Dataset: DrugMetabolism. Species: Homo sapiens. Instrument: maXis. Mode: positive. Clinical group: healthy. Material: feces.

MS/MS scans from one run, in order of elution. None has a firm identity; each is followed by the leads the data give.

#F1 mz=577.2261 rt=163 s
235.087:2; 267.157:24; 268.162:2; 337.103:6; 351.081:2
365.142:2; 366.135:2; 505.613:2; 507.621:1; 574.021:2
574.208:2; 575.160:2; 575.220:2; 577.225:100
[M+Na]+ of C27H38O12; a weak lead is Ssioriside, COc1cc(CC(CO)C(COC2OCC(O)C(O)C2O)Cc2cc(OC)c(O)c(OC)c2)cc(OC)c1O or something close to it. This ion alone may not settle the call. (p = 0.50).
Annotated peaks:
- m/z 337.103 C18H18NaO5+
- m/z 577.225 C27H38NaO12+ precursor

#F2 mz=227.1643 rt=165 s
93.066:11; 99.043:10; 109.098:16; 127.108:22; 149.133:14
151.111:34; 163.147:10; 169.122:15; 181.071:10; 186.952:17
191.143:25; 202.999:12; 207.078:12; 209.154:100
C13H23O3+; most likely C13H22O3 as [M+H]+. No structure assigned. (p = 0.79).
Annotated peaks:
- m/z 99.043 C5H7O2+
- m/z 149.133 C11H17+ loss of C2H6O3
- m/z 151.111 C10H15O+ loss of C3H8O2
- m/z 163.147 C12H19+ loss of CH2O2 + H2O
- m/z 169.122 C10H17O2+ loss of C3H6O
- m/z 191.143 C13H19O+ loss of 2 H2O
- m/z 209.154 C13H21O2+ loss of H2O

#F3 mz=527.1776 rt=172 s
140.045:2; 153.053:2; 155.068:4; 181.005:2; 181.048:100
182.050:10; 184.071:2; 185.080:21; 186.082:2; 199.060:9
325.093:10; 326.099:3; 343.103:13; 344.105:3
[M+H]+ of C24H30O13; a weak lead is COc1cc(C(=O)OCC2OC(Oc3cc(OC)c(OC)c(OC)c3)C(O)C(O)C2O)cc(OC)c1O or something close to it. Likely class: Tannins. (p = 0.53).
Possible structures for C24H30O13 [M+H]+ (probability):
- COc1cc(C(=O)OCC2OC(Oc3cc(OC)c(OC)c(OC)c3)C(O)C(O)C2O)cc(OC)c1O: 0.12
- COc1cc(OC)c(OC2OC(COC(=O)c3cc(OC)c(O)c(OC)c3)C(O)C(O)C2O)c(OC)c1 (in silico): 0.04
- not listed: 0.84
Annotated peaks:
- m/z 181.048 C9H9O4+
- m/z 185.080 C9H13O4+
- m/z 199.060 C9H11O5+
- m/z 325.093 C15H17O8+
- m/z 343.103 C15H19O9+

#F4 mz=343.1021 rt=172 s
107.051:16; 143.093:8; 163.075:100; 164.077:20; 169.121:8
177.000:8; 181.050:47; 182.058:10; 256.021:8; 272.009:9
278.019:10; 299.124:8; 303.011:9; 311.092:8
C15H19O9+; most likely C15H20O10 as [M+H-H2O]+. No structure assigned. This scan alone may not settle the call. (p = 0.86).
Possible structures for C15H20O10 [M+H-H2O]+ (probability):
- COc1cc(C(=O)OCC2OC(O)C(O)C(O)C2O)cc(OC)c1O: 0.42
- Benzoic acid + 1O, 2MeO, O-Hex, COc1cc(C(=O)OC2OC(CO)C(O)C(O)C2O)cc(OC)c1O: 0.08
- COc1cc(C(=O)OC2C(O)OC(CO)C(O)C2O)cc(OC)c1O: 0.04
- COc1cc(C(=O)OCC(O)C(O)C(O)C(O)C=O)cc(OC)c1O (in silico): 0.03
- not listed: 0.43
Annotated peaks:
- m/z 163.075 C10H11O2+
- m/z 177.000 C5H5O7+
- m/z 181.050 C9H9O4+

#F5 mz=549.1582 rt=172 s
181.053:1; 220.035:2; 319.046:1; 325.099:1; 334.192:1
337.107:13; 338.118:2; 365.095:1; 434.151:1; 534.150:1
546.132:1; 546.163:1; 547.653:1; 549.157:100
C24H30NaO13+; most likely C24H30O13 as [M+Na]+. No structure assigned. This ion alone may not settle the call. (p = 0.73).
Annotated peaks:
- m/z 365.095 C19H18NaO6+
- m/z 549.157 C24H30NaO13+ precursor

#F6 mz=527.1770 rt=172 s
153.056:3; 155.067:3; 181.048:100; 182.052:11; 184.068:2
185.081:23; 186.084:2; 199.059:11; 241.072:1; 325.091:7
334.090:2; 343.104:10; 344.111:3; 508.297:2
[M+H]+ of C24H30O13; a weak lead is COc1cc(C(=O)OCC2OC(Oc3cc(OC)c(OC)c(OC)c3)C(O)C(O)C2O)cc(OC)c1O or something close to it. Likely class: Tannins. (p = 0.53).
Possible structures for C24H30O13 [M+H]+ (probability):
- COc1cc(C(=O)OCC2OC(Oc3cc(OC)c(OC)c(OC)c3)C(O)C(O)C2O)cc(OC)c1O: 0.12
- COc1cc(OC)c(OC2OC(COC(=O)c3cc(OC)c(O)c(OC)c3)C(O)C(O)C2O)c(OC)c1 (in silico): 0.04
- not listed: 0.84
Annotated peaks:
- m/z 181.048 C9H9O4+
- m/z 185.081 C9H13O4+
- m/z 199.059 C9H11O5+
- m/z 325.091 C15H17O8+
- m/z 343.104 C15H19O9+

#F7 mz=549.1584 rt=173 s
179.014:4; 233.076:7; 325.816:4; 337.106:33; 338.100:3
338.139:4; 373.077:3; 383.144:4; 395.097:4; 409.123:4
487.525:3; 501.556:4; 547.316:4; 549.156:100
C24H30NaO13+; most likely C24H30O13 as [M+Na]+. No structure assigned. This ion alone may not settle the call. (p = 0.73).
Annotated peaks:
- m/z 179.014 C3H8NaO7+
- m/z 233.076 C11H14NaO4+
- m/z 373.077 C15H17O11+
- m/z 549.156 C24H30NaO13+ precursor

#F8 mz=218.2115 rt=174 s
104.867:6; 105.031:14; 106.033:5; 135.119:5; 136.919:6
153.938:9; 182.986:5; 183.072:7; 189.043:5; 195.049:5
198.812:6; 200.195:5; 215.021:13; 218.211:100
Tentative composition C12H28NO2+. This scan alone may not settle the call.

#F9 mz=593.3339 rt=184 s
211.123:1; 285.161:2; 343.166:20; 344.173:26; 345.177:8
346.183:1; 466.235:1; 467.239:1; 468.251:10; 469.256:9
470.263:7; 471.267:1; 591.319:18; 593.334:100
C33H45N4O6+; most likely C33H44N4O6 as [M+H]+. No structure assigned. (p = 0.88).
Possible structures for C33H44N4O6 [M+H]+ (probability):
- CCC1=C(C)C(=O)NC1CC1=NC(=Cc2[nH]c(CC3NC(=O)C(CC)C3C)c(C)c2CCC(=O)O)C(CCC(=O)O)=C1C (in silico): 0.12
- CCC=C(C)C(Cc1[nH]c(C=C2N=C(CC3NC(=O)C(C)=C3CC)C(C)=C2CCC(=O)O)c(CCC(=O)O)c1C)NC=O: 0.04
- not listed: 0.84
Annotated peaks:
- m/z 344.173 C22H22N3O+
- m/z 467.239 C28H35O6+
- m/z 469.256 C28H37O6+
- m/z 593.334 C33H45N4O6+ precursor

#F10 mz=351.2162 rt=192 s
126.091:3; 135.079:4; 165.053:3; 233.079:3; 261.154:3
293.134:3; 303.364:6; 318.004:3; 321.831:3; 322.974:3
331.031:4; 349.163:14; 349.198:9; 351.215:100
Tentative composition C18H32NaO5+. This scan alone may not settle the call.

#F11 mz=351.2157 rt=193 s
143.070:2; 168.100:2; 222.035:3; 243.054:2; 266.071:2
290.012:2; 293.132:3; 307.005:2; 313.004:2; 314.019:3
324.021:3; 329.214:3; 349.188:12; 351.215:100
Tentative composition C20H31O5+. This scan alone may not settle the call.

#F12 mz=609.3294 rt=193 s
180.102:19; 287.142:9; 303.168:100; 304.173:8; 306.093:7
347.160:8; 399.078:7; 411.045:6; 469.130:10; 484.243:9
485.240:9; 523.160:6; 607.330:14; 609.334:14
C33H45N4O7+; most likely C33H44N4O7 as [M+H]+. No structure assigned. This scan alone may not settle the call. (p = 0.81).
Possible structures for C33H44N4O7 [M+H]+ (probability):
- CCC1=C(C)C(Cc2[nH]c(Cc3[nH]c(CC4NC(=O)C(C)=C4CCO)c(C)c3CCC(=O)O)c(CCC(=O)O)c2C)NC1=O: 0.22
- CC=C1C(=O)NC(Cc2[nH]c(Cc3[nH]c(=CC4NC(=O)C(C)C4CC)c(=CO)c3CCC(=O)O)c(CCC(=O)O)c2C)C1C: 0.03
- CCC1C(=O)NC(Cc2[nH]c(Cc3[nH]c(C=C4NC(=O)C(C)C4CC)c(C)c3CCC(=O)O)c(CCC(=O)O)c2C)C1=CO: 0.03
- not listed: 0.72
Annotated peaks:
- m/z 180.102 C10H14NO2+
- m/z 287.142 C21H19O+

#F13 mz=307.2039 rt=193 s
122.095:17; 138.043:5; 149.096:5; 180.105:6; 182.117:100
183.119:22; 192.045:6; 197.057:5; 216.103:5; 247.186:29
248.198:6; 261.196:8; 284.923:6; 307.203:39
C17H27N2O3+; most likely C17H26N2O3 as [M+H]+. No structure assigned. (p = 0.74).
Annotated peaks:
- m/z 122.095 C8H12N+
- m/z 149.096 C10H13O+
- m/z 182.117 C10H16NO2+
- m/z 248.198 C16H26NO+ loss of CHNO2
- m/z 261.196 C16H25N2O+ loss of CH2O2
- m/z 307.203 C17H27N2O3+ precursor

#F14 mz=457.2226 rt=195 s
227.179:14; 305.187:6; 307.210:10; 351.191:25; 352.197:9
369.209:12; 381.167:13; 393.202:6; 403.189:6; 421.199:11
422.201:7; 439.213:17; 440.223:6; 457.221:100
Tentative composition C26H33O7+. (p = 0.53).
Annotated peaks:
- m/z 227.179 C17H23+
- m/z 305.187 C22H25O+
- m/z 351.191 C23H27O3+
- m/z 381.167 C23H25O5+ loss of C3H8O2
- m/z 393.202 C25H29O4+ loss of CH2O2 + H2O
- m/z 403.189 C26H27O4+ loss of 3 H2O
- m/z 421.199 C26H29O5+ loss of 2 H2O
- m/z 439.213 C26H31O6+ loss of H2O
- m/z 457.221 C26H33O7+ precursor

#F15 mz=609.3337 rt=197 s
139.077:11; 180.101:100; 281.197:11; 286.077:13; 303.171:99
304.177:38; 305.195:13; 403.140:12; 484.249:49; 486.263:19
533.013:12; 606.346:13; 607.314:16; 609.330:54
C33H45N4O7+; most likely C33H44N4O7 as [M+H]+. No structure assigned. This scan alone may not settle the call. (p = 0.73).
Possible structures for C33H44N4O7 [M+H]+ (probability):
- CCC1=C(C)C(Cc2[nH]c(Cc3[nH]c(CC4NC(=O)C(C)=C4CCO)c(C)c3CCC(=O)O)c(CCC(=O)O)c2C)NC1=O: 0.22
- CC=C1C(=O)NC(Cc2[nH]c(Cc3[nH]c(=CC4NC(=O)C(C)C4CC)c(=CO)c3CCC(=O)O)c(CCC(=O)O)c2C)C1C: 0.03
- CCC1C(=O)NC(Cc2[nH]c(Cc3[nH]c(C=C4NC(=O)C(C)C4CC)c(C)c3CCC(=O)O)c(CCC(=O)O)c2C)C1=CO: 0.03
- not listed: 0.72
Annotated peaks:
- m/z 180.101 C10H14NO2+
- m/z 484.249 C31H34NO4+
- m/z 486.263 C31H36NO4+
- m/z 609.330 C33H45N4O7+ precursor

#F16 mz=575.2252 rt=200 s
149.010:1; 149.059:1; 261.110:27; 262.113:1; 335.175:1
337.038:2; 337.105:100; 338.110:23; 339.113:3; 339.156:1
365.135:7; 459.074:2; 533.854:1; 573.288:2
Tentative composition C31H36NaO9+. (p = 0.60)

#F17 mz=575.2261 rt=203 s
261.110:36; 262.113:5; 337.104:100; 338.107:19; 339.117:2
Tentative composition C31H36NaO9+. (p = 0.60)

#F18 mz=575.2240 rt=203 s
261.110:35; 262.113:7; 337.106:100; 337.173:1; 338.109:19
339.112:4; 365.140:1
Tentative composition C31H36NaO9+. (p = 0.60)

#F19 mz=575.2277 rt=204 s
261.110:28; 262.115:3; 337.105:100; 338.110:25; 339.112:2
Tentative composition C31H36NaO9+. (p = 0.60)

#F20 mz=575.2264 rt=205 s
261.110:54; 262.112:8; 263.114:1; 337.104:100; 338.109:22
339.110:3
Tentative composition C31H36NaO9+. (p = 0.60)

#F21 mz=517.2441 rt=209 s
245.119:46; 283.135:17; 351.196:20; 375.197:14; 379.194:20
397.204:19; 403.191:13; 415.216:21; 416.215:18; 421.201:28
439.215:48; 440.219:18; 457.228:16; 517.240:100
C28H37O9+; most likely C28H36O9 as [M+H]+. No structure assigned. (p = 0.88).
Annotated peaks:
- m/z 283.135 C11H23O8+
- m/z 351.196 C23H27O3+
- m/z 379.194 C17H31O9+
- m/z 421.201 C26H29O5+ loss of C2H8O4
- m/z 517.240 C28H37O9+ precursor

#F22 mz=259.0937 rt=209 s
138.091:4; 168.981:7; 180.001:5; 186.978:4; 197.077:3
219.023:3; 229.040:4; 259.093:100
Tentative composition C13H16NaO4+. This scan alone may not settle the call.

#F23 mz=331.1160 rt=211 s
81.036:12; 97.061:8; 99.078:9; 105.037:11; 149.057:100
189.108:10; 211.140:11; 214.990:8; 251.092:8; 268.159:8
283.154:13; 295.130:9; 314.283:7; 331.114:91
Tentative composition C18H19O6+. This scan alone may not settle the call. Some main peaks are unassigned, so the spectrum may be mixed.

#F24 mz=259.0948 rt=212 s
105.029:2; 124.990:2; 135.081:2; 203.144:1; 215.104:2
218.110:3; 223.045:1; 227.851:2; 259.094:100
Tentative composition C13H16NaO4+. This scan alone may not settle the call.

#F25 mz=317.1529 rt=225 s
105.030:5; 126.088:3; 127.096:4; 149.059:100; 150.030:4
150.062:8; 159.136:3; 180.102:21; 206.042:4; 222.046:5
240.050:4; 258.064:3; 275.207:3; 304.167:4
C17H21N2O4+; most likely C17H20N2O4 as [M+H]+. No structure assigned. This scan alone may not settle the call. (p = 0.73).
Annotated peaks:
- m/z 105.030 C2H5N2O3+
- m/z 149.059 C9H9O2+
- m/z 180.102 C10H14NO2+

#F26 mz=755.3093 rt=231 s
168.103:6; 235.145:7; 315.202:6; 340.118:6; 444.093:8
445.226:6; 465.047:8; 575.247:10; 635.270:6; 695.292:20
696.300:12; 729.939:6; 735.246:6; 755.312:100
Tentative composition C34H52NaO17+. This scan alone may not settle the call. (p = 0.79).
Annotated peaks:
- m/z 445.226 C18H37O12+
- m/z 755.312 C34H52NaO17+ precursor

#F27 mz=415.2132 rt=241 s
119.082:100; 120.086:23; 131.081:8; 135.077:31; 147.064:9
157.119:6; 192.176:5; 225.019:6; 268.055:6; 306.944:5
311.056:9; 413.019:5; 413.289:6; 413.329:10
Tentative composition C24H31O6+. Some main peaks are unassigned, so the spectrum may be mixed.

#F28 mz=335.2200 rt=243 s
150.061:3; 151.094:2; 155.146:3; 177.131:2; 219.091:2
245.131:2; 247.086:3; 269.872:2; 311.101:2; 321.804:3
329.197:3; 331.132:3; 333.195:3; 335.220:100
Tentative composition C18H32NaO4+. This scan alone may not settle the call.

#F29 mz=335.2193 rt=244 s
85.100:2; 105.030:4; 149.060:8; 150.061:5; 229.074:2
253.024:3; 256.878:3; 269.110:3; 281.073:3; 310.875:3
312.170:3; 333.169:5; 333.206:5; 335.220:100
Tentative composition C18H32NaO4+. This scan alone may not settle the call.
